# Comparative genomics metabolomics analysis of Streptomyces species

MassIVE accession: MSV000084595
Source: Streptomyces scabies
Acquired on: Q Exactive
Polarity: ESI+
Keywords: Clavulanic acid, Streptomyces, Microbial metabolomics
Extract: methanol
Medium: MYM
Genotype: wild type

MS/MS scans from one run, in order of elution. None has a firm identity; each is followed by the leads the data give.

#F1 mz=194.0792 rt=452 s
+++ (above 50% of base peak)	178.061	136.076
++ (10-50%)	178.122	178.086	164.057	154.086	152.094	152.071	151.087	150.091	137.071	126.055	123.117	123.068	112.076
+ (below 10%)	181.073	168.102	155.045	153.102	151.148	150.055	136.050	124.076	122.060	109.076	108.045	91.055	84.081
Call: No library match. Formula: undetermined. By mass alone: 164.057 C6H6N5O+, 152.071 C8H10NO2+, 150.055 C8H8NO2+, 137.071 C7H9N2O+, 136.050 C6H6N3O+, 126.055 C6H8NO2+, 124.076 C7H10NO+, 122.060 C7H8NO+, 112.076 C6H10NO+, 84.081 C5H10N+.

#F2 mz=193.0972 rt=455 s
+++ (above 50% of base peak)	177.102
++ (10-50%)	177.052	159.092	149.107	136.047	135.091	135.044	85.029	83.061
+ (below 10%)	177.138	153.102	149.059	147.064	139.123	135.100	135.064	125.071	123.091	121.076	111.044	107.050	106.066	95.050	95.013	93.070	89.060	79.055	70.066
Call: The ion is C10H13N2O2+. Another ion of the same compound would help confirm this.

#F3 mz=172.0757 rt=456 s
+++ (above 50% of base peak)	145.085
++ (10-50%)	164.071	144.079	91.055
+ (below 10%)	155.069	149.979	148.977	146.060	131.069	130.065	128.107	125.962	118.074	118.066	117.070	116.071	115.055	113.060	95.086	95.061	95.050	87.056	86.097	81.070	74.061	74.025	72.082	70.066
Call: The ion is C11H10NO+. Another ion of the same compound would help confirm this. Some main peaks are unassigned, so the spectrum may be mixed.

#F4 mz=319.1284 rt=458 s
+++ (above 50% of base peak)	173.092 [C7H13N2O3+ (loss of C9H6O2)]	70.066 [C4H8N+]
++ (10-50%)	302.121	217.134 [C13H17N2O+ (loss of C3H2O4)]	212.090	211.086 [C13H11N2O+ (loss of C3H8O4)]	120.081 [C8H10N+ (loss of C8H9NO5)]	120.058 [C8H8O+•]
+ (below 10%)	266.100	248.090	245.129 [C14H17N2O2+ (loss of C2H2O3)]	242.100	224.090	221.092 [C11H13N2O3+ (loss of C5H6O2)]	210.075	196.095	183.088	182.083	175.087 [C10H11N2O+ (loss of C6H8O4)]	157.076	149.107 [C9H13N2+ (loss of C7H6O5)]	130.065	123.117 [C9H15+ (loss of C7H4N2O5)]	96.045	86.097 [C5H12N+]	84.081	81.071 [C6H9+]	72.081 [C4H10N+]
Call: Ion formula probably C16H19N2O5+. Another ion of the same compound would help confirm this. Estimated probability 0.78.

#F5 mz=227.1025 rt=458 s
+++ (above 50% of base peak)	212.111	142.106	116.071 [C5H10NO2+ (loss of C5H5NO2)]	105.070 [C8H9+ (loss of C2H6N2O4)]	70.066 [C4H8N+ (loss of C6H7NO4)]
++ (10-50%)	211.087	211.062	186.115	183.092	170.100	158.084	141.102 [C7H13N2O+ (loss of C3H2O3)]	129.102 [C6H13N2O+ (loss of C4H2O3)]	114.111	86.097 [C5H12N+ (loss of C5H3NO4)]	85.040 [C3H5N2O+ (loss of C7H10O3)]	84.081 [C5H10N+ (loss of C5H5NO4)]	72.081 [C4H10N+ (loss of C6H5NO4)]
+ (below 10%)	211.108	183.113 [C9H15N2O2+ (loss of CO2)]	171.091	156.081	137.006	113.108 [C6H13N2+ (loss of C4H2O4)]	97.085	91.055 [C7H7+ (loss of C3H8N2O4)]	86.044	84.045 [C4H6NO+ (loss of C6H9NO3)]
Call: Likely formula C10H14N2O4 ([M+H]+, ion C10H15N2O4+). Likely class: Carboxylic acids and derivatives. This scan alone may not settle the call. Estimated probability 0.81.

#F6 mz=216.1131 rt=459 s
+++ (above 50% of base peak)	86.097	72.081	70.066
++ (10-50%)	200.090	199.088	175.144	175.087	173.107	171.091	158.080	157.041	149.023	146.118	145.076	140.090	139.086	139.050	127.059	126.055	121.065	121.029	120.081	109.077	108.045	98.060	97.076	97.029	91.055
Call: The ion is C12H14N3O+. Another ion of the same compound would help confirm this.

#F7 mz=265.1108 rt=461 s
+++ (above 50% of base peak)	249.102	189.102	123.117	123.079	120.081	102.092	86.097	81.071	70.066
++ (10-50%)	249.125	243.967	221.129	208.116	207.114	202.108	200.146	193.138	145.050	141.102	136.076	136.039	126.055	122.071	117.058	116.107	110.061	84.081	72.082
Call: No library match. Formula: undetermined. By mass alone: 145.050 C6H9O4+, 136.076 C8H10NO+, 123.117 C9H15+, 122.071 C6H8N3+, 120.081 C8H10N+, 110.061 C6H8NO+, 84.081 C5H10N+.

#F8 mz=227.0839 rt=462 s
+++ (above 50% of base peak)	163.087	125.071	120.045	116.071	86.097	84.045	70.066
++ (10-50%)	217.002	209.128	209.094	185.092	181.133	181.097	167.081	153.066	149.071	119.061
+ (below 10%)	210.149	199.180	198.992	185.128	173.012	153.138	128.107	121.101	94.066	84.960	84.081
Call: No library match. Formula: undetermined. By mass alone: 167.081 C8H11N2O2+, 153.066 C7H9N2O2+, 149.071 C8H9N2O+, 128.107 C7H14NO+, 125.071 C6H9N2O+, 119.061 C7H7N2+, 116.071 C5H10NO2+, 86.097 C5H12N+.

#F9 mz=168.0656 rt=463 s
+++ (above 50% of base peak)	152.071	124.076 [C7H10NO+ (loss of CO2)]	124.022	112.076 [C6H10NO+ (loss of C2O2)]	94.066 [C6H8N+ (loss of C2H2O3)]
++ (10-50%)	152.016	106.065 [C7H8N+ (loss of CH2O3)]	96.081 [C6H10N+ (loss of C2O3)]	80.050 [C5H6N+ (loss of C3H4O3)]
+ (below 10%)	125.030	114.092	110.060 [C6H8NO+ (loss of C2H2O2)]	97.065 [C6H9O+ (loss of C2HNO2)]	96.045	95.013	79.055	74.061
Call: The ion is C8H10NO3+. Estimated probability 0.93.

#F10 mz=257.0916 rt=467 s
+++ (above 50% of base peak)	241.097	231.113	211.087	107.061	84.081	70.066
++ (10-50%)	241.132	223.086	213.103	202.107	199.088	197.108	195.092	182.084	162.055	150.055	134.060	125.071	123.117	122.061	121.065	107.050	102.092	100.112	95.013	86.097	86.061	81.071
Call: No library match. Formula: undetermined. Mass differences fit CO2 to 213.103, CH2O2 to 211.087. By mass alone: 125.071 C6H9N2O+, 122.061 C7H8NO+, 121.065 C8H9O+, 107.061 C6H7N2+, 107.050 C7H7O+, 102.092 C5H12NO+, 100.112 C6H14N+, 95.013 C5H3O2+, 86.061 C4H8NO+, 84.081 C5H10N+.

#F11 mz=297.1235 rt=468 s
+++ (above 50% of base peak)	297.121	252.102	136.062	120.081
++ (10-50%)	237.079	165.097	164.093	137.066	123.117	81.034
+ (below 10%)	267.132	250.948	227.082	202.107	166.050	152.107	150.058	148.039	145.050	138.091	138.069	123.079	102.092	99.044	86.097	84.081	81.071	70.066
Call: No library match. Formula: undetermined. Mass differences fit CH3NO to 252.102. By mass alone: 164.093 C7H10N5+, 136.062 C5H6N5+, 123.117 C9H15+, 120.081 C8H10N+, 102.092 C5H12NO+, 86.097 C5H12N+.

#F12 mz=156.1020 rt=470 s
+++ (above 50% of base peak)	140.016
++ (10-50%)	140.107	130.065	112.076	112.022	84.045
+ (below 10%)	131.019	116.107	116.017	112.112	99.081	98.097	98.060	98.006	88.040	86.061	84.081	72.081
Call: The ion is C8H14NO2+. Some main peaks are unassigned, so the spectrum may be mixed.

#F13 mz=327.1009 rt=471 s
+++ (above 50% of base peak)	121.029 [C7H5O2+]
++ (10-50%)	309.090 [C14H17N2O4S+ (loss of H2O)]	192.065 [C10H10NO3+ (loss of C4H9NO2S)]	189.069 [C7H13N2O2S+ (loss of C7H6O3)]	172.043 [C7H10NO2S+ (loss of C7H9NO3)]	146.027 [C5H8NO2S+ (loss of C9H11NO3)]	136.043 [C4H10NO2S+ (loss of C10H9NO3)]
+ (below 10%)	224.037 [C10H10NO3S+ (loss of C4H9NO2)]	208.043 [C10H10NO2S+ (loss of C4H9NO3)]	190.053 [C7H12NO3S+ (loss of C7H7NO2)]	176.071 [C10H10NO2+ (loss of C4H9NO3S)]	174.055 [C10H8NO2+ (loss of C4H11NO3S)]	162.055	150.055	146.060	144.048 [C6H10NOS+ (loss of C8H9NO4)]	134.027	130.065	128.053	126.037	100.022	90.038
Call: Likely formula C14H18N2O5S ([M+H]+, ion C14H19N2O5S+). Estimated probability 0.85.

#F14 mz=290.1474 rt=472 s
+++ (above 50% of base peak)	144.102 [C7H14NO2+ (loss of C6H7N2NaO)]
++ (10-50%)	127.075 [C7H11O2+ (loss of C6H10N3NaO)]	86.061 [C4H8NO+]	84.081 [C5H10N+]
+ (below 10%)	231.113	202.107	190.086	130.086 [C6H12NO2+ (loss of C7H9N2NaO)]	123.117	112.076	98.097 [C6H12N+ (loss of C7H9N2NaO3)]	95.050 [C6H7O+ (loss of C7H14N3NaO2)]	88.040	81.070
Call: Likely formula C13H21N3O3 ([M+Na]+, ion C13H21N3NaO3+). Likely class: Carboxylic acids and derivatives. Another ion of the same compound would help confirm this. Estimated probability 0.79.

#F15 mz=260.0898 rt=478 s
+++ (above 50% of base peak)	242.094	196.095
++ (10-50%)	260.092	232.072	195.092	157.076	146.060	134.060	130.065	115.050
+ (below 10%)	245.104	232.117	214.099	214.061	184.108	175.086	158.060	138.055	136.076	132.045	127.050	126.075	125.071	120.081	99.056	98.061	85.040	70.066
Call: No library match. Formula: undetermined. By mass alone: 158.060 C10H8NO+, 157.076 C10H9N2+, 136.076 C8H10NO+, 130.065 C9H8N+, 127.050 C5H7N2O2+, 125.071 C6H9N2O+, 115.050 C4H7N2O2+, 99.056 C4H7N2O+.

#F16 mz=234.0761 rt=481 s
+++ (above 50% of base peak)	234.076 [C12H12NO4+ (precursor)]	204.065 [C11H10NO3+ (loss of CH2O)]	150.077
++ (10-50%)	216.065 [C12H10NO3+ (loss of H2O)]	188.070 [C11H10NO2+ (loss of CH2O2)]	186.055 [C11H8NO2+ (loss of CH4O2)]	158.060 [C10H8NO+ (loss of C2H4O3)]
+ (below 10%)	216.123	199.098	176.071 [C10H10NO2+ (loss of C2H2O2)]	175.063	175.032	174.055 [C10H8NO2+ (loss of C2H4O2)]	170.060	162.077	162.055	160.075	146.060 [C9H8NO+ (loss of C3H4O3)]	134.060	133.051	104.071
Call: The ion is C12H12NO4+. Estimated probability 0.99.

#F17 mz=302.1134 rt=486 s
+++ (above 50% of base peak)	154.082	153.078 [C8H11NO2+•]	150.075	149.071 [C8H9N2O+ (loss of C7H7NO3)]
++ (10-50%)	166.069	165.066 [C8H9N2O2+ (loss of C7H7NO2)]	152.071 [C8H10NO2+ (loss of C7H6N2O2)]	139.058	138.055 [C7H8NO2+ (loss of C8H8N2O2)]	120.064	119.061 [C7H7N2+ (loss of C8H9NO4)]
+ (below 10%)	285.108	275.110	268.079	258.096	240.085	167.077	150.050	149.047	148.063	147.055	141.074	140.071	137.047	110.060
Call: The ion is C15H16N3O4+. Estimated probability 0.94.

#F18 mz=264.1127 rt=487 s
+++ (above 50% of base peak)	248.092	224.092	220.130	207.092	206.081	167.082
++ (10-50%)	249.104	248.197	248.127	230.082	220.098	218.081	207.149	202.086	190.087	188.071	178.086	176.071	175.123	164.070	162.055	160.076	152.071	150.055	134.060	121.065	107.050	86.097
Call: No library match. Formula: undetermined. By mass alone: 121.065 C8H9O+, 107.050 C7H7O+.

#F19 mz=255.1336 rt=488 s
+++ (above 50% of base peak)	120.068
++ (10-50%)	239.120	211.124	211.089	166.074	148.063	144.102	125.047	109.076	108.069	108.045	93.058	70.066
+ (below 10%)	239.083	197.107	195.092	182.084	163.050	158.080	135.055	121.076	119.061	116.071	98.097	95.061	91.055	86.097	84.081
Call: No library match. Formula: undetermined. Mass differences fit C6H10O4 to 109.076. By mass alone: 144.102 C7H14NO2+, 121.076 C7H9N2+, 119.061 C7H7N2+, 116.071 C5H10NO2+, 109.076 C6H9N2+, 108.045 C6H6NO+, 98.097 C6H12N+, 95.061 C5H7N2+, 86.097 C5H12N+.
